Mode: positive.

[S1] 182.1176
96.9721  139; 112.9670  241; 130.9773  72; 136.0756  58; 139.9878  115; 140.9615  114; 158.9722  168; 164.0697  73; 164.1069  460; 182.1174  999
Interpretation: C10H16NO2+; most likely C10H15NO2 as [M+H]+. No structure assigned. RT 2.9 min.

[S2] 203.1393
83.0492  719 <C5H7O+ (C4H12N2O2 lost)>; 93.0701  140 <C7H9+ (C2H10N2O3 lost)>; 95.0494  154 <C6H7O+ (C3H12N2O2 lost)>; 97.0650  136 <C6H9O+ (C3H10N2O2 lost)>; 109.0651  278 <C7H9O+ (C2H10N2O2 lost)>; 113.0422  415; 135.0804  999; 140.0705  259 <C7H10NO2+ (C2H9NO lost)>; 145.0318  156; 167.0525  227
Interpretation: Ion formula probably C9H19N2O3+. Estimated probability 0.61. RT 2.9 min.

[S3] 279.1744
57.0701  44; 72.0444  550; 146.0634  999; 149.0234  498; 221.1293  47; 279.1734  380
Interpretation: Low-mass fragments fit 72.0444 C3H6NO+. Formula candidates: C12H27N2O3S+ (score 0.26, explains 79%). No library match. RT 2.9 min.

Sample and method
Organism listed for the study: Cyanobacteria
Instrument: Q Exactive
Preparation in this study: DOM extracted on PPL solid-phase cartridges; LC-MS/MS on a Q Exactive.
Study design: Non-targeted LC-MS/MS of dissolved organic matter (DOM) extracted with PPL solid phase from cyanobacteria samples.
Material: dissolved organic matter PPL extract
Extract: PPL solid phase extraction
Dataset: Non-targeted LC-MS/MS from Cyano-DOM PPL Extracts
